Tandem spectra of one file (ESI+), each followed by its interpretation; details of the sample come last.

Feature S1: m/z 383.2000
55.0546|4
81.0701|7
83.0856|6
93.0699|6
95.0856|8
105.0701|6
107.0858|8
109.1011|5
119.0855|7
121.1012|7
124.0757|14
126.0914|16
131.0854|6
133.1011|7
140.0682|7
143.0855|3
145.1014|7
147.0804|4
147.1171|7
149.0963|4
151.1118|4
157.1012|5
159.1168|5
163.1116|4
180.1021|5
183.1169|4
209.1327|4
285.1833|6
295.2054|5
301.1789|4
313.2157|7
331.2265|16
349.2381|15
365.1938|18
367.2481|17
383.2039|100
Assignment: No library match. No confident formula. Fragments with one fitting formula: 159.1168 C12H15+, 157.1012 C12H13+, 147.1171 C11H15+, 145.1014 C11H13+, 143.0855 C11H11+, 133.1011 C10H13+, 131.0854 C10H11+, 119.0855 C9H11+, 109.1011 C8H13+, 107.0858 C8H11+, 105.0701 C8H9+, 95.0856 C7H11+, 93.0699 C7H9+, 83.0856 C6H11+, 81.0701 C6H9+, 55.0546 C4H7+. Eluted at 180 s.

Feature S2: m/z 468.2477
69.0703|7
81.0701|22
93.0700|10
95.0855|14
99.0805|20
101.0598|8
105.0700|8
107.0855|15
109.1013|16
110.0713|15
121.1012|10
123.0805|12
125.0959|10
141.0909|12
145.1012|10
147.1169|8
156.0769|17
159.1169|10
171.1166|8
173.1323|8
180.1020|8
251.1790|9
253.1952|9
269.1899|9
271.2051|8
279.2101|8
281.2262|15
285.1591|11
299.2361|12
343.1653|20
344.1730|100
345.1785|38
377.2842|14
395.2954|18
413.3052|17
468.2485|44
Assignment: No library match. No confident formula. Fragments with one fitting formula: 173.1323 C13H17+, 171.1166 C13H15+, 159.1169 C12H15+, 147.1169 C11H15+, 145.1012 C11H13+, 109.1013 C8H13+, 107.0855 C8H11+, 105.0700 C8H9+, 95.0855 C7H11+, 93.0700 C7H9+, 81.0701 C6H9+, 69.0703 C5H9+. Eluted at 180 s.

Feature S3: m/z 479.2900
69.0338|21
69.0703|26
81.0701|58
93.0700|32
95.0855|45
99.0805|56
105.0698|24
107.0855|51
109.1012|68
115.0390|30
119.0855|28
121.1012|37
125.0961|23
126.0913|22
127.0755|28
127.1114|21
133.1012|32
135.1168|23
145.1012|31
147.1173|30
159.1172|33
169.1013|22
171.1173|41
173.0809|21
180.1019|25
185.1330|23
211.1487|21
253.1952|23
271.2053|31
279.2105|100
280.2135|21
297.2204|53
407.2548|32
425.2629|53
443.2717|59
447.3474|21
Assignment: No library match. Formula candidates: C29H39N2O4+ (90% of fragment height). If right, neutral C29H38N2O4, [M+H]+. If C29H39N2O4+: fragments: 443.2717 C29H35N2O2+, 297.2204 C21H29O+, 279.2105 C21H27+, 271.2053 C19H27O+, 253.1952 C19H25+, 211.1487 C16H19+, 185.1330 C14H17+, 180.1019 C10H14NO2+, 173.0809 C8H13O4+, 171.1173 C13H15+, 169.1013 C13H13+, 159.1172 C12H15+, 147.1173 C11H15+, 145.1012 C11H13+, 135.1168 C10H15+, 133.1012 C10H13+, 127.1114 C8H15O+, 127.0755 C7H11O2+, 126.0913 C7H12NO+, 125.0961 C8H13O+, 119.0855 C9H11+, 115.0390 C5H7O3+, 109.1012 C8H13+, 107.0855 C8H11+, 105.0698 C8H9+, 99.0805 C6H11O+, 95.0855 C7H11+, 93.0700 C7H9+, 81.0701 C6H9+, 69.0703 C5H9+, 69.0338 C4H5O+. Eluted at 180 s.

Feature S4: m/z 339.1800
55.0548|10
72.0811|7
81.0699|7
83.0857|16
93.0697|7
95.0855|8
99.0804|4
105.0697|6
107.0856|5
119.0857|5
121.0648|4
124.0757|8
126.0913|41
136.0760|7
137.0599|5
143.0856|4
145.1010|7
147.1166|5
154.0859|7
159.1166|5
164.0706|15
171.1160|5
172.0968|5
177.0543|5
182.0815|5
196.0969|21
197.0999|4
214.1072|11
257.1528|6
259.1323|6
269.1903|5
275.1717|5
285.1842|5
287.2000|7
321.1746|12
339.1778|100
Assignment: Tentative composition C18H27O6+. Another ion of the same compound would help confirm this. Eluted at 180 s.

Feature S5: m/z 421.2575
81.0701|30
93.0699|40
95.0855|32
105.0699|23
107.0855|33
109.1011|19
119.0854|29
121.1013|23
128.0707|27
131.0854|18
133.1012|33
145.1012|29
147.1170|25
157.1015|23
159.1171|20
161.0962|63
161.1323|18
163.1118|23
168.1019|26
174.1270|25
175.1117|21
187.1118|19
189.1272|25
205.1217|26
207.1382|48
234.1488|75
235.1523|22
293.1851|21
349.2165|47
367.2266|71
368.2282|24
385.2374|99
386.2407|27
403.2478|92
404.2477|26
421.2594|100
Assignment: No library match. Formula candidates: C25H33N4O2+ (92% of fragment height). Precursor loses H2O to 403.2478, 2 H2O to 385.2374, 3 H2O to 367.2266. Fragments with one fitting formula: 161.1323 C12H17+, 159.1171 C12H15+, 157.1015 C12H13+, 147.1170 C11H15+, 145.1012 C11H13+, 133.1012 C10H13+, 131.0854 C10H11+, 119.0854 C9H11+, 109.1011 C8H13+, 107.0855 C8H11+, 105.0699 C8H9+, 95.0855 C7H11+, 93.0699 C7H9+, 81.0701 C6H9+. Eluted at 181 s.

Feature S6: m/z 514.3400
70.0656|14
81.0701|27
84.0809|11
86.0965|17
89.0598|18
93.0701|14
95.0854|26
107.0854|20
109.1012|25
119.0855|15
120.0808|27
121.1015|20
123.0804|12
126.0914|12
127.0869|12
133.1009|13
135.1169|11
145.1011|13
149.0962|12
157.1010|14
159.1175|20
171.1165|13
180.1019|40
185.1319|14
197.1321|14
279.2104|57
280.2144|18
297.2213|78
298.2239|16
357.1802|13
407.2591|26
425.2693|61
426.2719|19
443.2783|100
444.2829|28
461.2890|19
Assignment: Tentative composition C27H48NO8+. Estimated probability 0.78. Eluted at 181 s.
Peaks: m/z 461.2890 C27H41O6+ loss of 2 H2O + NH3; m/z 443.2783 C27H39O5+ loss of H9NO3; m/z 425.2693 C27H37O4+ loss of H11NO4; m/z 357.1802 C17H27NO7+•; m/z 279.2104 C21H27+; m/z 197.1321 C15H17+; m/z 185.1319 C14H17+; m/z 180.1019 C10H14NO2+; m/z 171.1165 C13H15+; m/z 159.1175 C12H15+; m/z 157.1010 C12H13+; m/z 149.0962 C10H13O+; m/z 145.1011 C11H13+; m/z 135.1169 C10H15+; m/z 133.1009 C10H13+; m/z 123.0804 C8H11O+; m/z 119.0855 C9H11+; m/z 109.1012 C8H13+; m/z 107.0854 C8H11+; m/z 95.0854 C7H11+; m/z 93.0701 C7H9+; m/z 81.0701 C6H9+

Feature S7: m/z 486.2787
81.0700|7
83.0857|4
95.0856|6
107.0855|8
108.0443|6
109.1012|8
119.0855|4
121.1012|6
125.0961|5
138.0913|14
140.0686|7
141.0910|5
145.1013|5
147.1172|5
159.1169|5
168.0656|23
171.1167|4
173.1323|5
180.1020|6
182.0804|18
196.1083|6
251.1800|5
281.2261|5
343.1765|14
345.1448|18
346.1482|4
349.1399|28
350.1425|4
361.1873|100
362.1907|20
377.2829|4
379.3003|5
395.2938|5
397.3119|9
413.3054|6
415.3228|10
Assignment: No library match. No confident formula. Fragments with one fitting formula: 159.1169 C12H15+, 145.1013 C11H13+, 109.1012 C8H13+, 107.0855 C8H11+, 95.0856 C7H11+, 81.0700 C6H9+. Eluted at 182 s.

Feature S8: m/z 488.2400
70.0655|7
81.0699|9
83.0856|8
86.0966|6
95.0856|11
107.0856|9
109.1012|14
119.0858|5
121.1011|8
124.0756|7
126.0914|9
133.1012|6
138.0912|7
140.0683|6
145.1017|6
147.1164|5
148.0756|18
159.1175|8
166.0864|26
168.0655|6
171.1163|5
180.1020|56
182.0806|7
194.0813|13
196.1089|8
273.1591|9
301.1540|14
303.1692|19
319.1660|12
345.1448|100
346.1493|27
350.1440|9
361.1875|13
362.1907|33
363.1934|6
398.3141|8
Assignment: C25H34N3O7+; most likely C25H33N3O7 as [M+H]+. No structure assigned. A better scan would help confirm this. Estimated probability 0.73. Eluted at 182 s.
Peaks: m/z 362.1907 C15H28N3O7+; m/z 361.1875 C20H27NO5+•; m/z 345.1448 C18H21N2O5+; m/z 319.1660 C17H23N2O4+; m/z 303.1692 C17H23N2O3+; m/z 301.1540 C17H21N2O3+; m/z 273.1591 C16H21N2O2+; m/z 196.1089 C9H14N3O2+; m/z 194.0813 C10H12NO3+; m/z 182.0806 C9H12NO3+; m/z 180.1020 C10H14NO2+; m/z 171.1163 C13H15+; m/z 168.0655 C8H10NO3+; m/z 166.0864 C9H12NO2+; m/z 159.1175 C12H15+; m/z 148.0756 C9H10NO+; m/z 147.1164 C11H15+; m/z 145.1017 C11H13+; m/z 138.0912 C8H12NO+; m/z 133.1012 C10H13+; m/z 126.0914 C7H12NO+; m/z 124.0756 C7H10NO+; m/z 119.0858 C9H11+; m/z 109.1012 C8H13+; m/z 107.0856 C8H11+; m/z 95.0856 C7H11+; m/z 86.0966 C5H12N+; m/z 83.0856 C6H11+; m/z 81.0699 C6H9+; m/z 70.0655 C4H8N+

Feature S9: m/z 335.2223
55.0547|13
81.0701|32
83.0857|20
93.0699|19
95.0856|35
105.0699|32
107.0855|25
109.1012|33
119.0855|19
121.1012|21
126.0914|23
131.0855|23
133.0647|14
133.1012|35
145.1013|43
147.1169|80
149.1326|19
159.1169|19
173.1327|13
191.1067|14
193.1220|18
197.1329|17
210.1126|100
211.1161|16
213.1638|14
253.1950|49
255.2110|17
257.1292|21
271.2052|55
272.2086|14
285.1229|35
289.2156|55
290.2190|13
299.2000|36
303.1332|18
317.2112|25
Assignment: Ion formula C20H31O4+; adduct and structure open. Estimated probability 1.00. Eluted at 182 s.
Peaks: m/z 317.2112 C20H29O3+ loss of H2O; m/z 299.2000 C20H27O2+ loss of 2 H2O; m/z 289.2156 C19H29O2+ loss of CH2O2; m/z 271.2052 C19H27O+ loss of CH2O2 + H2O; m/z 255.2110 C19H27+ loss of CH4O4; m/z 253.1950 C19H25+ loss of CH6O4; m/z 213.1638 C16H21+; m/z 193.1220 C12H17O2+; m/z 191.1067 C12H15O2+; m/z 173.1327 C13H17+; m/z 159.1169 C12H15+; m/z 149.1326 C11H17+; m/z 147.1169 C11H15+; m/z 145.1013 C11H13+; m/z 133.1012 C10H13+; m/z 133.0647 C9H9O+; m/z 131.0855 C10H11+; m/z 119.0855 C9H11+; m/z 109.1012 C8H13+; m/z 107.0855 C8H11+; m/z 105.0699 C8H9+; m/z 95.0856 C7H11+; m/z 93.0699 C7H9+; m/z 83.0857 C6H11+; m/z 81.0701 C6H9+; m/z 55.0547 C4H7+

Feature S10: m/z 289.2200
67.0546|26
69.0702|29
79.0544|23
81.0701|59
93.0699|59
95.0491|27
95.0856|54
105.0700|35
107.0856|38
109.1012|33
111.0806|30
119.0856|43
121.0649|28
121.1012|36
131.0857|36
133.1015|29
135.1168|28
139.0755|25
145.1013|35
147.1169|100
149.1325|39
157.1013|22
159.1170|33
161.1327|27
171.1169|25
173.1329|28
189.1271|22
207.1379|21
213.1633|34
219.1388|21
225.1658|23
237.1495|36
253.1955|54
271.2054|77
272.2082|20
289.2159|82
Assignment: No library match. No confident formula. Fragments with one fitting formula: 81.0701 C6H9+, 79.0544 C6H7+, 69.0702 C5H9+, 67.0546 C5H7+. Eluted at 183 s.

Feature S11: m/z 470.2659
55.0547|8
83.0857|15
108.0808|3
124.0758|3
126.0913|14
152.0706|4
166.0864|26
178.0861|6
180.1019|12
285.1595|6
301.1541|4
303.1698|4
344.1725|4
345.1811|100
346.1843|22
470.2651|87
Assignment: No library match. Formula candidates: C26H36N3O5+ (92% of fragment height). Fragments with one fitting formula: 83.0857 C6H11+, 55.0547 C4H7+. Eluted at 183 s.

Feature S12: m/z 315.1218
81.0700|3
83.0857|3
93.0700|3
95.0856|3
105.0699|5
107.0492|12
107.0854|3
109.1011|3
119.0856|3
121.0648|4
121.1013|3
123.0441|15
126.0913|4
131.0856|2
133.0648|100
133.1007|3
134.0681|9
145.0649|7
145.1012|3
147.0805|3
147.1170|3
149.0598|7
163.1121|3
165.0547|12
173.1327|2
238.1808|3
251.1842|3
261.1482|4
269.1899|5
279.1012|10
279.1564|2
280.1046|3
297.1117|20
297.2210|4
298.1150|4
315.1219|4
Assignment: [M+H]+ of C18H18O5; a weak lead is 6-Hydroxyenterolactone, O=C1OCC(Cc2cccc(O)c2)C1Cc1cc(O)ccc1O or something close to it. Likely class: Furanoid lignans. Estimated probability 0.52. Eluted at 183 s.
Possible structures for C18H18O5 [M+H]+ (probability): 5-Hydroxyenterolactone, O=C1OCC(Cc2cccc(O)c2)C1Cc1cc(O)cc(O)c1 0.26; 4'-Hydroxyenterolactone, O=C1OCC(Cc2ccc(O)c(O)c2)C1Cc1cccc(O)c1 0.10; 4-Hydroxyenterolactone, O=C1OCC(Cc2cccc(O)c2)C1Cc1ccc(O)c(O)c1 0.08; 6'-Hydroxyenterolactone, O=C1OCC(Cc2cc(O)ccc2O)C1Cc1cccc(O)c1 0.04; 6-Hydroxyenterolactone, O=C1OCC(Cc2cccc(O)c2)C1Cc1cc(O)ccc1O 0.04; none of these 0.48
Peaks: m/z 315.1219 C18H19O5+ (precursor); m/z 297.1117 C18H17O4+ loss of H2O; m/z 279.1012 C18H15O3+ loss of 2 H2O; m/z 165.0547 C9H9O3+; m/z 149.0598 C9H9O2+; m/z 145.0649 C10H9O+; m/z 133.0648 C9H9O+; m/z 123.0441 C7H7O2+; m/z 107.0492 C7H7O+; m/z 105.0699 C8H9+

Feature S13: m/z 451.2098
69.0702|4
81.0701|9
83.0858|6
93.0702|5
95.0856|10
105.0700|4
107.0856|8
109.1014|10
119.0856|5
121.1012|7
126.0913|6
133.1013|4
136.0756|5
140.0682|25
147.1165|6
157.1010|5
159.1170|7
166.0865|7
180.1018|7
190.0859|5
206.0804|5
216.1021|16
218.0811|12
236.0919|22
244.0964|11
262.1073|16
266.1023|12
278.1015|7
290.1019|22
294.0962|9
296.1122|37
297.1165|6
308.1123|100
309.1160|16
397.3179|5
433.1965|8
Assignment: Tentative composition C22H31N2O8+. Estimated probability 0.83. Eluted at 184 s.
Peaks: m/z 433.1965 C22H29N2O7+ loss of H2O; m/z 308.1123 C15H18NO6+; m/z 296.1122 C14H18NO6+; m/z 294.0962 C14H16NO6+; m/z 290.1019 C15H16NO5+; m/z 278.1015 C14H16NO5+; m/z 266.1023 C13H16NO5+; m/z 262.1073 C14H16NO4+; m/z 244.0964 C14H14NO3+; m/z 236.0919 C12H14NO4+; m/z 218.0811 C12H12NO3+; m/z 216.1021 C13H14NO2+; m/z 206.0804 C11H12NO3+; m/z 190.0859 C11H12NO2+; m/z 180.1018 C10H14NO2+; m/z 166.0865 C9H12NO2+; m/z 159.1170 C12H15+; m/z 157.1010 C12H13+; m/z 147.1165 C11H15+; m/z 136.0756 C8H10NO+; m/z 133.1013 C10H13+; m/z 126.0913 C7H12NO+; m/z 119.0856 C9H11+; m/z 109.1014 C8H13+; m/z 107.0856 C8H11+; m/z 105.0700 C8H9+; m/z 95.0856 C7H11+; m/z 93.0702 C7H9+; m/z 83.0858 C6H11+; m/z 81.0701 C6H9+; m/z 69.0702 C5H9+

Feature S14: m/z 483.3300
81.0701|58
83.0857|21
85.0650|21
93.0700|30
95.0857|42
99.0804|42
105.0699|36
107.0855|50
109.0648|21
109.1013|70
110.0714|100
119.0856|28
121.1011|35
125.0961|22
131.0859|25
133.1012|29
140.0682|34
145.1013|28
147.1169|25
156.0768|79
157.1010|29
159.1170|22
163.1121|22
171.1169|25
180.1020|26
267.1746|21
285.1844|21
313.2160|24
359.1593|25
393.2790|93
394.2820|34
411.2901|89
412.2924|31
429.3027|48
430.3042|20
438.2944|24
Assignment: Tentative composition C27H47O7+. Another ion of the same compound would help confirm this. Estimated probability 0.89. Eluted at 184 s.
Peaks: m/z 429.3027 C27H41O4+ loss of 3 H2O; m/z 411.2901 C27H39O3+ loss of H8O4; m/z 393.2790 C27H37O2+ loss of H10O5; m/z 171.1169 C13H15+; m/z 163.1121 C11H15O+; m/z 159.1170 C12H15+; m/z 157.1010 C12H13+; m/z 147.1169 C11H15+; m/z 145.1013 C11H13+; m/z 133.1012 C10H13+; m/z 131.0859 C10H11+; m/z 125.0961 C8H13O+; m/z 119.0856 C9H11+; m/z 109.1013 C8H13+; m/z 109.0648 C7H9O+; m/z 107.0855 C8H11+; m/z 105.0699 C8H9+; m/z 99.0804 C6H11O+; m/z 95.0857 C7H11+; m/z 93.0700 C7H9+; m/z 85.0650 C5H9O+; m/z 83.0857 C6H11+; m/z 81.0701 C6H9+

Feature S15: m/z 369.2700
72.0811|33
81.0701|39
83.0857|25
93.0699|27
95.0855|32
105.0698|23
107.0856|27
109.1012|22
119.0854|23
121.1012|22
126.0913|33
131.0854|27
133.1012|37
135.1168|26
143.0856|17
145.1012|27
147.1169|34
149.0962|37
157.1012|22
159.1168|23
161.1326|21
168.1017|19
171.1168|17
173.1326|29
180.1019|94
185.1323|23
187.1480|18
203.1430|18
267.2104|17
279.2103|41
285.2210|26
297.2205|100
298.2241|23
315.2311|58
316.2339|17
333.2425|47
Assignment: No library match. No confident formula. Fragments with one fitting formula: 161.1326 C12H17+, 159.1168 C12H15+, 157.1012 C12H13+, 147.1169 C11H15+, 145.1012 C11H13+, 143.0856 C11H11+, 135.1168 C10H15+, 133.1012 C10H13+, 131.0854 C10H11+, 119.0854 C9H11+, 109.1012 C8H13+, 107.0856 C8H11+, 105.0698 C8H9+, 95.0855 C7H11+, 93.0699 C7H9+, 83.0857 C6H11+, 81.0701 C6H9+, 72.0811 C4H10N+. Eluted at 185 s.

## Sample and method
Source: Rattus norvegicus
Acquired on: Q Exactive
Material: feces
Data set: ONR RatStudy
MassIVE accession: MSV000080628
